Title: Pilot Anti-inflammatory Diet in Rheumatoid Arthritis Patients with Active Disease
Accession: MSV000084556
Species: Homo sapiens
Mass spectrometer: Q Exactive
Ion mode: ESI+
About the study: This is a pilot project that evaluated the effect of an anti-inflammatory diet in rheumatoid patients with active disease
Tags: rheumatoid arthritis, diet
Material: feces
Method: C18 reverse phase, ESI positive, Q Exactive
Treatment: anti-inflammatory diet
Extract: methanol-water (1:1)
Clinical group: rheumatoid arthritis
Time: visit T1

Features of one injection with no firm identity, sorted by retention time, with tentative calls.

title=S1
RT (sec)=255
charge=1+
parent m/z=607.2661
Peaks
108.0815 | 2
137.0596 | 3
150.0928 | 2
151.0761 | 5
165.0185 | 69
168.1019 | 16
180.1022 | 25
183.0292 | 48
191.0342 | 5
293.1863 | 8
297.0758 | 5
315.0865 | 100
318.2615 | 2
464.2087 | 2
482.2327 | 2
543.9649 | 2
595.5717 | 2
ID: Candidate ion formulas, none certain: C33H39N2O9+, score 0.16.

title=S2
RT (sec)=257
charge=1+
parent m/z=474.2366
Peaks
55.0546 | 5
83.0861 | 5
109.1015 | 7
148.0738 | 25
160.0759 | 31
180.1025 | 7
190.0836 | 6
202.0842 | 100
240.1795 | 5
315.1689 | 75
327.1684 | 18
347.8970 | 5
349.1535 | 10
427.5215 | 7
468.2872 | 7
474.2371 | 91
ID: Candidate ion formulas, none certain: C26H33N3NaO4+, score 0.17. Fragments with one fitting formula: 109.1015 C8H13+, 83.0861 C6H11+.

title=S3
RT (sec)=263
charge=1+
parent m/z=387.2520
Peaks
81.0707 | 15 C6H9+
85.0653 | 11 C5H9O+
95.0864 | 14 C7H11+
97.0655 | 15 C6H9O+
105.0710 | 8 C8H9+
107.0854 | 9 C8H11+
109.1016 | 14 C8H13+
121.1019 | 10 C9H13+
133.1017 | 11 C10H13+
145.1016 | 13 C11H13+
147.1172 | 9 C11H15+
149.0968 | 8 C10H13O+
157.1018 | 9 C12H13+
159.1175 | 10 C12H15+
173.0967 | 15 C12H13O+
173.1326 | 9 C13H17+
175.1491 | 7 C13H19+
183.1168 | 7 C14H15+
185.1323 | 7 C14H17+
197.1329 | 8 C15H17+
209.1327 | 8 C16H17+
210.1403 | 6
211.1495 | 7 C16H19+
221.1329 | 8
225.1632 | 6
243.1378 | 7 C16H19O2+
309.1861 | 9 C21H25O2+
311.2008 | 21 C21H27O2+
323.2370 | 19 C23H31O+
333.2201 | 10
347.1056 | 13
351.2316 | 27 C24H31O2+
364.1197 | 9
365.1162 | 42
369.2428 | 100 C24H33O3+
387.2543 | 34 precursor
ID: Ion formula probably C24H35O4+.

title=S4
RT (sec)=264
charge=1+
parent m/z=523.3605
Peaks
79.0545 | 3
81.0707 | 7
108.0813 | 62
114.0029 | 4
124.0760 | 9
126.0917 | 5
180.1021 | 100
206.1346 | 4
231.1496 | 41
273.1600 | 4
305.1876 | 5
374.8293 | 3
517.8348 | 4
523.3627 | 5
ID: Fragments with one fitting formula: 124.0760 C7H10NO+, 108.0813 C7H10N+, 81.0707 C6H9+.

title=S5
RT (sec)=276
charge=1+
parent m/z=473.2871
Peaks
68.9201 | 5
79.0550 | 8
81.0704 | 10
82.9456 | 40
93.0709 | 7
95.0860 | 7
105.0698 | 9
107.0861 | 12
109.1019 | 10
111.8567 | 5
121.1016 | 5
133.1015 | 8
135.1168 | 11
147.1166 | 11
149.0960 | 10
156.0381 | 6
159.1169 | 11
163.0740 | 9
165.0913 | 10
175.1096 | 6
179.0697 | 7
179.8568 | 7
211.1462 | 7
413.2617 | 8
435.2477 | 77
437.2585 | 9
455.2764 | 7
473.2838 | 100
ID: Fragments with one fitting formula: 159.1169 C12H15+, 147.1166 C11H15+, 135.1168 C10H15+, 133.1015 C10H13+, 121.1016 C9H13+, 109.1019 C8H13+, 107.0861 C8H11+, 105.0698 C8H9+, 95.0860 C7H11+, 81.0704 C6H9+, 79.0550 C6H7+.

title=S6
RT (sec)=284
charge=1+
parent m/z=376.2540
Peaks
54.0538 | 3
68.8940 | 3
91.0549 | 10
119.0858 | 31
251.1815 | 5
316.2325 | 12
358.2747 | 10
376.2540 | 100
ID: Mass differences fit C2H4O2 to 316.2325. Fragments with one fitting formula: 119.0858 C9H11+, 91.0549 C7H7+. Commonly read as 91.0549 (benzyl or tropylium), though other structures fit.

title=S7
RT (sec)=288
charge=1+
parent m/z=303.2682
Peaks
55.0551 | 13 C4H7+
57.0708 | 10 C4H9+
67.0549 | 26 C5H7+
69.0706 | 20 C5H9+
71.0865 | 9 C5H11+
79.0550 | 10 C6H7+
81.0341 | 16 C5H5O+
81.0706 | 50 C6H9+
83.0862 | 22 C6H11+
91.0550 | 15 C7H7+
93.0705 | 22 C7H9+
95.0862 | 37 C7H11+
97.1018 | 16 C7H13+
105.0705 | 19 C8H9+
107.0861 | 26 C8H11+
109.1015 | 25 C8H13+
117.0705 | 11 C9H9+
119.0859 | 22 C9H11+
121.1013 | 39 C9H13+
123.1173 | 13 C9H15+
124.0762 | 17
131.0858 | 23 C10H11+
133.1018 | 27 C10H13+
135.1174 | 27 C10H15+
145.1012 | 24 C11H13+
147.1174 | 19 C11H15+
149.1329 | 9 C11H17+
159.1170 | 13 C12H15+
161.1329 | 10 C12H17+
163.1483 | 10 C12H19+
173.1330 | 17 C13H17+
175.1483 | 10 C13H19+
180.1022 | 86
187.1484 | 14 C14H19+
285.2576 | 46 C21H33+
303.2684 | 100 precursor
ID: Ion formula C21H35O+; adduct and structure open.

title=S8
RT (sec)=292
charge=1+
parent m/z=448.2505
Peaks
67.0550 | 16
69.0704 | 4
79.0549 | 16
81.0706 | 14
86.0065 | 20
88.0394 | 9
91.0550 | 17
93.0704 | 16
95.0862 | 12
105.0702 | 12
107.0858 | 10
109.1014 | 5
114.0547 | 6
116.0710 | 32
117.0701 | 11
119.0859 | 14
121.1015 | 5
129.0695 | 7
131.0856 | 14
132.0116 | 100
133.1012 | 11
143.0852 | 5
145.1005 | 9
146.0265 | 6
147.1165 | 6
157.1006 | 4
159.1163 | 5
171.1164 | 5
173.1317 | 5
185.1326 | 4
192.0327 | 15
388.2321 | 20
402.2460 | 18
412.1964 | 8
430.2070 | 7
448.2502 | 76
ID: Candidate ion formulas, none certain: C25H38NO4S+, score 0.40. Mass differences fit CH2O2 to 402.2460. Fragments with one fitting formula: 133.1012 C10H13+, 131.0856 C10H11+, 121.1015 C9H13+, 119.0859 C9H11+, 117.0701 C9H9+, 116.0710 C5H10NO2+, 114.0547 C5H8NO2+, 107.0858 C8H11+, 105.0702 C8H9+, 95.0862 C7H11+, 93.0704 C7H9+, 91.0550 C7H7+, 88.0394 C3H6NO2+, 81.0706 C6H9+, 79.0549 C6H7+, 67.0550 C5H7+. Commonly read as 91.0550 (benzyl or tropylium), though other structures fit.

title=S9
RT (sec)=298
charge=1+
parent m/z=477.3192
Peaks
69.0704 | 6 C5H9+
79.0557 | 4
81.0707 | 8 C6H9+
82.9456 | 18
87.0445 | 4 C4H7O2+
91.0555 | 4
95.0862 | 10 C7H11+
99.0811 | 4 C6H11O+
107.0862 | 6 C8H11+
109.1013 | 4 C8H13+
119.0858 | 5 C9H11+
121.1019 | 4 C9H13+
133.1016 | 6 C10H13+
147.1164 | 5 C11H15+
161.1321 | 6 C12H17+
163.8327 | 4
176.8081 | 3
313.2193 | 4
345.7172 | 5
459.3092 | 13 C26H44NaO5+
477.3188 | 100 precursor
ID: Ion formula probably C26H46NaO6+.

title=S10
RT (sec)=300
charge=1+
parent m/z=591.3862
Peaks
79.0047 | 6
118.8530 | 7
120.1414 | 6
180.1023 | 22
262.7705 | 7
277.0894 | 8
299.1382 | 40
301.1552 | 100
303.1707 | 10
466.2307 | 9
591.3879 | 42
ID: Candidate ion formulas, none certain: C29H55N2O10+, score 0.12.

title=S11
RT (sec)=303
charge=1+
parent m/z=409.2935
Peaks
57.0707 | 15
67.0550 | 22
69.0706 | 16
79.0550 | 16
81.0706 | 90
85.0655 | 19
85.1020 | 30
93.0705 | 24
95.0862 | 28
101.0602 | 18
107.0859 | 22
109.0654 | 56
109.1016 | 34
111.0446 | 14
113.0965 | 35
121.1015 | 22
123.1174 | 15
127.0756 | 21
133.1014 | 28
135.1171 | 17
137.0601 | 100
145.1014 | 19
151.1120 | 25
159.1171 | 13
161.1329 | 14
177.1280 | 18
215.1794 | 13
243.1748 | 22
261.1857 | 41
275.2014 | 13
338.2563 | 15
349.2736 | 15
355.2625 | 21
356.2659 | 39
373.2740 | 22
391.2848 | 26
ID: Mass differences fit H2O to 391.2848, 2 H2O to 373.2740, 3 H2O to 355.2625, C2H4O2 to 349.2736. Fragments with one fitting formula: 161.1329 C12H17+, 159.1171 C12H15+, 151.1120 C10H15O+, 145.1014 C11H13+, 135.1171 C10H15+, 133.1014 C10H13+, 127.0756 C7H11O2+, 123.1174 C9H15+, 121.1015 C9H13+, 113.0965 C7H13O+, 111.0446 C6H7O2+, 109.1016 C8H13+, 109.0654 C7H9O+, 107.0859 C8H11+, 101.0602 C5H9O2+, 95.0862 C7H11+, 93.0705 C7H9+, 85.1020 C6H13+, 85.0655 C5H9O+, 81.0706 C6H9+, 79.0550 C6H7+, 69.0706 C5H9+, 67.0550 C5H7+.

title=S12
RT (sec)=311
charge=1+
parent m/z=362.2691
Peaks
69.0708 | 2
86.0971 | 80 C5H12N+
107.0497 | 2
123.0443 | 12 C7H7O2+
136.0609 | 2
269.7790 | 2
293.2918 | 2
310.2592 | 3
310.2903 | 2
317.8535 | 2
331.0645 | 2
362.2696 | 100 precursor
ID: Likely formula C22H35NO3 ([M+H]+, ion C22H36NO3+).
Possible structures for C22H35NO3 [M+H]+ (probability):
O=C(CCCCCCCCCCc1ccc(O)c(O)c1)N1CCCCC1 (in silico): 21%
other: 79%

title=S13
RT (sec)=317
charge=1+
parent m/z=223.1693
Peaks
67.0550 | 37 C5H7+
69.0707 | 12 C5H9+
79.0548 | 17 C6H7+
81.0705 | 60 C6H9+
83.0861 | 12 C6H11+
91.0549 | 8 C7H7+
93.0703 | 52 C7H9+
95.0861 | 57 C7H11+
105.0698 | 7 C8H9+
107.0860 | 49 C8H11+
109.1017 | 50 C8H13+
119.0860 | 6 C9H11+
121.0653 | 7 C8H9O+
121.1017 | 36 C9H13+
123.1172 | 10 C9H15+
131.0857 | 13
135.0809 | 22 C9H11O+
135.1172 | 7 C10H15+
145.1012 | 9 C11H13+
147.1171 | 9 C11H15+
149.0963 | 25 C10H13O+
153.0911 | 10 C9H13O2+
161.1334 | 7 C12H17+
163.1121 | 9 C11H15O+
163.1483 | 58 C12H19+
165.0704 | 6
167.0855 | 100
167.1065 | 7 C10H15O2+
177.0703 | 16
178.0785 | 11
179.0854 | 7
181.0652 | 8
187.1483 | 28 C14H19+
195.0809 | 57
205.1593 | 28 C14H21O+
223.1690 | 46 precursor
ID: Ion formula C14H23O2+; adduct and structure open.

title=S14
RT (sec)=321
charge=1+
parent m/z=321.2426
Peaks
55.0550 | 2
67.0551 | 2 C5H7+
69.0707 | 2 C5H9+
71.0862 | 2 C5H11+
81.0706 | 4 C6H9+
83.0860 | 1
93.0706 | 4 C7H9+
95.0860 | 5 C7H11+
99.0810 | 2 C6H11O+
105.0703 | 1
107.0860 | 3 C8H11+
109.0652 | 3 C7H9O+
109.1014 | 2 C8H13+
111.0811 | 1
119.0858 | 3 C9H11+
121.1017 | 4 C9H13+
123.0807 | 19 C8H11O+
123.1170 | 1
133.1018 | 1
135.0807 | 1
135.1170 | 2
137.0963 | 2
139.1121 | 1
145.1015 | 1
149.0967 | 1
159.1172 | 1
161.1324 | 2
165.1275 | 1
179.1432 | 47 C12H19O+
193.1592 | 2
205.1591 | 1
247.1689 | 2
261.2211 | 2
265.1800 | 17 C16H25O3+
303.2317 | 6 C20H31O2+
321.2427 | 100 precursor
ID: Tentatively the lipid FA 20:4;O (C20H32O3, [M+H]+).

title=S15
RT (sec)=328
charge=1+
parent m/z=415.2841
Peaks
67.0550 | 20 C5H7+
69.0708 | 17 C5H9+
81.0707 | 28 C6H9+
93.0705 | 17 C7H9+
95.0862 | 37 C7H11+
105.0705 | 15 C8H9+
107.0861 | 34 C8H11+
109.1018 | 31 C8H13+
119.0863 | 18 C9H11+
121.1015 | 30 C9H13+
131.0857 | 18 C10H11+
133.1017 | 21 C10H13+
135.1174 | 22 C10H15+
145.1016 | 100 C11H13+
147.1173 | 30 C11H15+
149.1331 | 36 C11H17+
159.1177 | 27 C12H15+
161.1328 | 23 C12H17+
163.1480 | 19 C12H19+
171.1183 | 15 C13H15+
173.1322 | 18 C13H17+
175.1484 | 19 C13H19+
185.1334 | 23 C14H17+
187.1484 | 20 C14H19+
199.1485 | 31 C15H19+
201.1638 | 21 C15H21+
213.1641 | 23 C16H21+
253.1948 | 14 C19H25+
255.2105 | 14 C19H27+
309.2587 | 72 C23H33+
313.2141 | 76
319.2437 | 17 C24H31+
337.2527 | 30 C24H33O+
355.2229 | 23
355.2637 | 57 C24H35O2+
397.3101 | 71
ID: Ion formula probably C26H39O4+. Class: Steroids and steroid derivatives.
Possible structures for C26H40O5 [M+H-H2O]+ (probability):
CC(=O)OC1CCC2(C)C(CCC3C2CC(=O)C2(C)C(C(C)CCC(=O)O)CCC32)C1: 21%
other: 79%
